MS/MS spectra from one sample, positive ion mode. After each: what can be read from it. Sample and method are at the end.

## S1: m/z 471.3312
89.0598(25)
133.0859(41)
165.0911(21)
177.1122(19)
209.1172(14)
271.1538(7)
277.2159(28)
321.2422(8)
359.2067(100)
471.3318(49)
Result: [M+H]+ of C26H46O7; best candidate, uncertain: CC(C)(C)CC(C)(C)c1ccc(OCCOCCOCCOCCOCCOCCO)cc1. Likely class: Benzene and substituted derivatives. RT 0.1 min.
Peaks: 471.3318 = C26H47O7+ precursor; 359.2067 = C18H31O7+; 321.2422 = C20H33O3+; 277.2159 = C18H29O2+; 271.1538 = C14H23O5+; 209.1172 = C12H17O3+; 165.0911 = C10H13O2+
Structure candidates for C26H46O7 [M+H]+, most likely first: CC(C)(C)CC(C)(C)c1ccc(OCCOCCOCCOCCOCCOCCO)cc1: 0.69; something else: 0.31

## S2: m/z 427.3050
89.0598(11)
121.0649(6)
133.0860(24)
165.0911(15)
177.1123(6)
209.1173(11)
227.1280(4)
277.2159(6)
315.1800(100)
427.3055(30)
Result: [M+H]+ of C24H42O6, probably CC(C)(C)CC(C)(C)c1ccc(OCCOCCOCCOCCOCCO)cc1. RT 0.5 min.
Peaks: 427.3055 = C24H43O6+ precursor; 315.1800 = C16H27O6+ (piece *c1ccc(OCCOCCOCCOCCOCCO)cc1); 277.2159 = C18H29O2+ (piece *CCOCCOc1ccc(C(C)(C)CC(C)(C)C)cc1); 227.1280 = C12H19O4+; 209.1173 = C12H17O3+; 165.0911 = C10H13O2+; 121.0649 = C8H9O+
Structure candidates for C24H42O6 [M+H]+, most likely first: CC(C)(C)CC(C)(C)c1ccc(OCCOCCOCCOCCOCCO)cc1: 0.71; something else: 0.29

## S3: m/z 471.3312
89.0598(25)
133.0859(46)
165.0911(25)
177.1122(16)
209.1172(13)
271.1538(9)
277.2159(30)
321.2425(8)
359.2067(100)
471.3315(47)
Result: [M+H]+ of C26H46O7; best candidate, uncertain: CC(C)(C)CC(C)(C)c1ccc(OCCOCCOCCOCCOCCOCCO)cc1. Likely class: Benzene and substituted derivatives. RT 0.5 min.
Peaks: 471.3315 = C26H47O7+ precursor; 359.2067 = C18H31O7+; 321.2425 = C20H33O3+; 277.2159 = C18H29O2+; 271.1538 = C14H23O5+; 209.1172 = C12H17O3+; 165.0911 = C10H13O2+
Structure candidates for C26H46O7 [M+H]+, most likely first: CC(C)(C)CC(C)(C)c1ccc(OCCOCCOCCOCCOCCOCCO)cc1: 0.68; something else: 0.32

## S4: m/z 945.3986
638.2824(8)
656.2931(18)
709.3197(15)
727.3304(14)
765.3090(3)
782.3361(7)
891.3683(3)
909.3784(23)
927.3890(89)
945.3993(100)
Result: Precursor loses H2O to 927.3890, 2 H2O to 909.3784. RT 3.3 min.

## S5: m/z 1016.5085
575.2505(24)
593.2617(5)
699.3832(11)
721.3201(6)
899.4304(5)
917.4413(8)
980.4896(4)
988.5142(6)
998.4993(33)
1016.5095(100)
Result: Precursor loses H2O to 998.4993, CO to 988.5142, 2 H2O to 980.4896. RT 3.4 min.

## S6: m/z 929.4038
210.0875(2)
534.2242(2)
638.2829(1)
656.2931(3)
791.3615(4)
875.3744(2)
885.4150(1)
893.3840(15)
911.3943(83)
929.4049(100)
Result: Ion C46H57N8O13+, likely [M+H]+ of C46H56N8O13; structure open. This scan alone may not settle the call. RT 3.4 min.
Peaks: 929.4049 = C46H57N8O13+ precursor; 911.3943 = C46H55N8O12+ (loss of H2O); 893.3840 = C46H53N8O11+ (loss of 2 H2O)

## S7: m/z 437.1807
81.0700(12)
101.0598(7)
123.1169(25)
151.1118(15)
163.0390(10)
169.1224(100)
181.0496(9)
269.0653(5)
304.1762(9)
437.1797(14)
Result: Ion formula probably C22H29O9+. RT 3.5 min.
Peaks: 437.1797 = C22H29O9+ precursor; 269.0653 = C12H13O7+; 181.0496 = C9H9O4+; 169.1224 = C10H17O2+; 163.0390 = C9H7O3+; 151.1118 = C10H15O+; 123.1169 = C9H15+; 101.0598 = C5H9O2+; 81.0700 = C6H9+

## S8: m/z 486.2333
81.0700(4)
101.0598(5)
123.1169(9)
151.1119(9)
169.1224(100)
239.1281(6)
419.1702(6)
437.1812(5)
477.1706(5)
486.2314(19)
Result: Ion C23H36NO10+, likely [M+NH4]+ of C23H32O10; structure open. RT 3.5 min.
Peaks: 486.2314 = C23H36NO10+ precursor; 437.1812 = C22H29O9+ (loss of CH7NO); 419.1702 = C22H27O8+ (loss of CH9NO2); 239.1281 = C13H19O4+; 169.1224 = C10H17O2+; 151.1119 = C10H15O+; 123.1169 = C9H15+; 101.0598 = C5H9O2+; 81.0700 = C6H9+

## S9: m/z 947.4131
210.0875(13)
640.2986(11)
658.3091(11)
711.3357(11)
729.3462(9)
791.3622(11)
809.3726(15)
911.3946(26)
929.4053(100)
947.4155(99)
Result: Ion formula probably C46H59N8O14+. RT 3.6 min.
Peaks: 947.4155 = C46H59N8O14+ precursor; 929.4053 = C46H57N8O13+ (loss of H2O); 911.3946 = C46H55N8O12+ (loss of 2 H2O); 210.0875 = C9H12N3O3+

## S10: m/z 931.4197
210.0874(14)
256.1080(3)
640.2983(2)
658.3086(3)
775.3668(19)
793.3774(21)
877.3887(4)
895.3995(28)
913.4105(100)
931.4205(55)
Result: Ion C46H59N8O13+, likely [M+H]+ of C46H58N8O13; structure open. This scan alone may not settle the call. RT 3.7 min.
Peaks: 931.4205 = C46H59N8O13+ precursor; 913.4105 = C46H57N8O12+ (loss of H2O); 895.3995 = C46H55N8O11+ (loss of 2 H2O); 877.3887 = C46H53N8O10+ (loss of 3 H2O); 210.0874 = C9H12N3O3+

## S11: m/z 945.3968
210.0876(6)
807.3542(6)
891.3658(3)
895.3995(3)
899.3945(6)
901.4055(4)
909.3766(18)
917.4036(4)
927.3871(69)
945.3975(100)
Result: Precursor loses H2O to 927.3871, 2 H2O to 909.3766. RT 3.7 min.

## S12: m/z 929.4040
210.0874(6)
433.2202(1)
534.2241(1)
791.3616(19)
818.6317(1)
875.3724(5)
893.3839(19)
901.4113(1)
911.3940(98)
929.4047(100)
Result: Ion C46H57N8O13+, likely [M+H]+ of C46H56N8O13; structure open. This scan alone may not settle the call. RT 4.0 min.
Peaks: 929.4047 = C46H57N8O13+ precursor; 911.3940 = C46H55N8O12+ (loss of H2O); 893.3839 = C46H53N8O11+ (loss of 2 H2O); 875.3724 = C46H51N8O10+ (loss of 3 H2O); 210.0874 = C9H12N3O3+

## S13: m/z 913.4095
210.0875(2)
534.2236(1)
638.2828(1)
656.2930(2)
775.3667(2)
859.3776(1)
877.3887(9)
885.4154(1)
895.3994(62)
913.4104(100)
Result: Ion C46H57N8O12+, likely [M+H]+ of C46H56N8O12; structure open. This scan alone may not settle the call. RT 4.0 min.
Peaks: 913.4104 = C46H57N8O12+ precursor; 895.3994 = C46H55N8O11+ (loss of H2O); 877.3887 = C46H53N8O10+ (loss of 2 H2O)

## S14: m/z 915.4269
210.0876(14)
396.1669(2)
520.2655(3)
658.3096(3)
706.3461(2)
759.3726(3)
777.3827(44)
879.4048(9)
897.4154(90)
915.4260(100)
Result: Ion C46H59N8O12+, likely [M+H]+ of C46H58N8O12; structure open. RT 4.1 min.
Peaks: 915.4260 = C46H59N8O12+ precursor; 897.4154 = C46H57N8O11+ (loss of H2O); 879.4048 = C46H55N8O10+ (loss of 2 H2O); 210.0876 = C9H12N3O3+
Structure candidates for C46H58N8O12 [M+H]+, most likely first: CC(C=Cc1ccccc1)=CC=CC(C)C(O)C(O)C1NC(=O)CC(O)CNC(=O)CNC(=O)C(Cc2c[nH]c3ccccc23)NC(=O)CN(C)C(=O)CC2(O)NC(=O)CC2NC(=O)C1O: 0.15; something else: 0.85

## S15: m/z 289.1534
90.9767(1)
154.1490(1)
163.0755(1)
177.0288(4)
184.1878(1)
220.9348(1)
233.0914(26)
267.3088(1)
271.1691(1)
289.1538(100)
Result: [M+Na]+ of C12H27O4P; a weak lead is Triisobutyl phosphate, CC(C)COP(=O)(OCC(C)C)OCC(C)C or something close to it. This scan alone may not settle the call. RT 5.1 min.
Peaks: 289.1538 = C12H27NaO4P+ precursor; 233.0914 = C8H19NaO4P+ (loss of C4H8); 177.0288 = C4H11NaO4P+
Structure candidates for C12H27O4P [M+Na]+, most likely first: Triisobutyl phosphate, CC(C)COP(=O)(OCC(C)C)OCC(C)C: 0.14; Tributyl phosphate, CCCCOP(=O)(OCCCC)OCCCC: 0.10; something else: 0.76

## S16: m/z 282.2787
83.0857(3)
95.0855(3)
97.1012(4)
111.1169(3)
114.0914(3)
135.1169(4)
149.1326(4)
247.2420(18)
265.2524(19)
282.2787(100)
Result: A weak lead: FA 18:1 amide, C18H35NO, [M+H]+. RT 5.7 min.
Peaks: 282.2787 = C18H36NO+ precursor; 265.2524 = C18H33O+ (loss of NH3); 247.2420 = C18H31+ (loss of H2O + NH3); 149.1326 = C11H17+; 135.1169 = C10H15+; 114.0914 = C6H12NO+; 111.1169 = C8H15+; 97.1012 = C7H13+; 95.0855 = C7H11+; 83.0857 = C6H11+

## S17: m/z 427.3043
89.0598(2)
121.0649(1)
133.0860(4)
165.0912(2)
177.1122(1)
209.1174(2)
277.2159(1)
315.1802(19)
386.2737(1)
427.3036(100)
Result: [M+H]+ of C24H42O6; a weak lead is CC(C)(C)CC(C)(C)c1ccc(OCCOCCOCCOCCOCCO)cc1 or something close to it. Likely class: Benzene and substituted derivatives. RT 5.7 min.
Peaks: 427.3036 = C24H43O6+ precursor; 315.1802 = C16H27O6+; 277.2159 = C18H29O2+; 209.1174 = C12H17O3+; 165.0912 = C10H13O2+; 121.0649 = C8H9O+
Structure candidates for C24H42O6 [M+H]+, most likely first: CC(C)(C)CC(C)(C)c1ccc(OCCOCCOCCOCCOCCO)cc1: 0.40; CCCCCC(C)(C)c1ccc(OCCOCCOCCOCCOCCO)cc1: 0.07; something else: 0.53

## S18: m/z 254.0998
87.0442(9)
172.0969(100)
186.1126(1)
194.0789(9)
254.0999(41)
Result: [M+Na]+ of C10H17NO5; best candidate, uncertain: 2-[acetyl(2-acetyloxyethyl)amino]ethyl acetate, CC(=O)OCCN(CCOC(C)=O)C(C)=O. RT 5.7 min.
Peaks: 254.0999 = C10H17NNaO5+ precursor; 194.0789 = C8H13NNaO3+ (loss of C2H4O2); 172.0969 = C8H14NO3+ (loss of C2H3NaO2); 87.0442 = C4H7O2+
Structure candidates for C10H17NO5 [M+Na]+, most likely first: 2-[acetyl(2-acetyloxyethyl)amino]ethyl acetate, CC(=O)OCCN(CCOC(C)=O)C(C)=O: 0.64; something else: 0.36

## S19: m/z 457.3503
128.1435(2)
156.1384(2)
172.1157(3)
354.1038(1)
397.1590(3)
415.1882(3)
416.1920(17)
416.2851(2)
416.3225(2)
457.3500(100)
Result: Low-mass fragments fit 156.1384 C9H18NO+, 128.1435 C8H18N+. RT 5.7 min.

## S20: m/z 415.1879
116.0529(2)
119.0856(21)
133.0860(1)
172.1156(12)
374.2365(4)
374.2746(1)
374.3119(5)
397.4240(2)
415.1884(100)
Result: Low-mass fragments fit 133.0860 C6H13O3+, 119.0856 C9H11+. RT 5.8 min.

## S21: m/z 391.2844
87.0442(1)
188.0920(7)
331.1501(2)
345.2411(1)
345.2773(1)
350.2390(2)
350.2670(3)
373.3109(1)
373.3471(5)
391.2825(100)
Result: Ion formula probably C24H39O4+. RT 5.9 min.

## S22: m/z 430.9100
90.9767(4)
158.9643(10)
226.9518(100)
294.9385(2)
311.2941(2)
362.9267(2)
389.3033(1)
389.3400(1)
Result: Likely inorganic or metal-containing ion. RT 7.0 min.

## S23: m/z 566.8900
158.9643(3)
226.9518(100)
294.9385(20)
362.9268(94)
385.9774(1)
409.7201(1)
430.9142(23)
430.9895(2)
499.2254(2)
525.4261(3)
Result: Likely inorganic or metal-containing ion. RT 7.4 min.

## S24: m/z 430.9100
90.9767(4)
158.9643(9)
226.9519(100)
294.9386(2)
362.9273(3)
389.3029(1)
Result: Likely inorganic or metal-containing ion. RT 7.5 min.

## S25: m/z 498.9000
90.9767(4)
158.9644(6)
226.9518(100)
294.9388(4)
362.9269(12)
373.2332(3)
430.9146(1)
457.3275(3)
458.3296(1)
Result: Likely inorganic or metal-containing ion. RT 7.5 min.

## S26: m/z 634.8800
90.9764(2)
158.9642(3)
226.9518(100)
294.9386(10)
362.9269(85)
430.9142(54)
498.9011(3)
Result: Likely inorganic or metal-containing ion. RT 7.7 min.

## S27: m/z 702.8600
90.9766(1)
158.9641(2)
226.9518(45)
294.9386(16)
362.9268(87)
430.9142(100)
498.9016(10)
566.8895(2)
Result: Probably not a sample metabolite as such: salt cluster ion, C10H10O20Na11+. RT 7.7 min.

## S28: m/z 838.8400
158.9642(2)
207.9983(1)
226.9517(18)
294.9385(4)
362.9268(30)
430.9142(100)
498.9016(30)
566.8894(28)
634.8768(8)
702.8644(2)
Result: Probably not a sample metabolite as such: salt cluster ion, C12H8O20F6Na11+. RT 7.7 min.

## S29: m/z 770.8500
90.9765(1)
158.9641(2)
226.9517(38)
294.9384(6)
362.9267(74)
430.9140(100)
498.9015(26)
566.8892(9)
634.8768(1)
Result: Probably not a sample metabolite as such: salt cluster ion, C11H7O18F6Na10+. RT 7.7 min.

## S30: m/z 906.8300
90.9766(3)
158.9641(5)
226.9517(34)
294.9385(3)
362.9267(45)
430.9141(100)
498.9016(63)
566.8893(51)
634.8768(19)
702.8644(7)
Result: Probably not a sample metabolite as such: salt cluster ion, C13H13O26Na14+. RT 7.7 min.

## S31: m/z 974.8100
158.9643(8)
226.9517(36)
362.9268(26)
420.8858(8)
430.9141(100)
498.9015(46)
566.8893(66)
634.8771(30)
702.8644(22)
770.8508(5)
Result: Probably not a sample metabolite as such: salt cluster ion, C14H10O24F6Na13+. This scan alone may not settle the call. RT 7.7 min.

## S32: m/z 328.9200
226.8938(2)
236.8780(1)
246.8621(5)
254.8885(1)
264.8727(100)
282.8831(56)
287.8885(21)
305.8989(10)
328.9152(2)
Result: Likely inorganic or metal-containing ion. RT 7.8 min.

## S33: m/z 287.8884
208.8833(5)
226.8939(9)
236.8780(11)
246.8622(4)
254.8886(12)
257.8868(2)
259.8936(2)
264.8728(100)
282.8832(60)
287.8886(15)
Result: Likely inorganic or metal-containing ion. RT 7.8 min.

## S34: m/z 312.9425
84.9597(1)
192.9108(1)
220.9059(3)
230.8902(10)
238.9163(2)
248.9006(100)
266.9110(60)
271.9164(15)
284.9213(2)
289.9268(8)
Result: Likely inorganic or metal-containing ion. RT 7.8 min.

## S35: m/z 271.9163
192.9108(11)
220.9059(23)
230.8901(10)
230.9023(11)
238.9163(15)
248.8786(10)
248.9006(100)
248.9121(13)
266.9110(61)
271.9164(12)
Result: Likely inorganic or metal-containing ion. RT 7.8 min.

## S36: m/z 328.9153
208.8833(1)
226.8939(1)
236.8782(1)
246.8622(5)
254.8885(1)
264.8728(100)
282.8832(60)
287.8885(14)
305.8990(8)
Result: Likely inorganic or metal-containing ion. RT 7.9 min.

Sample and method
Sample origin: Methylobacter tundripaludum
Instrument: Q-Exactive
Preparation in this study: Q-Exactive LC-MS/MS with collision energy 15 or stepped; HPLC fractions of extract re-analysed.
Method: collision energy 15
Dataset: Methylobacter Natural Product Discovery
Tags: Natural Products, Mass spectrometry, MS/MS, Discovery
